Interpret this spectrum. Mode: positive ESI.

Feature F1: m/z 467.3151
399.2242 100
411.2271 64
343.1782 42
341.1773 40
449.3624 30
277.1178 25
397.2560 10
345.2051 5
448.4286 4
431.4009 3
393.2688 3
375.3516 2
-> Tentative composition C30H43O4+. A better scan would help confirm this. Much of the strong signal is not assigned to this ion. It comes off at 11.2 min.

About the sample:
Source given for the study: soil microbial community
Mass spectrometer: LTQ Orbitrap Velos Pro
Sample: material: arid grassland soil; time: 20 min after wet-up; method: LC-MS/MS positive mode, reversed-phase lipidomics; treatment: rewetting with water to 19% gravimetric water
Title: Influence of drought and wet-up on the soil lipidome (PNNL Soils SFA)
Tags: soil lipidomics, drought, wet-up
Accession: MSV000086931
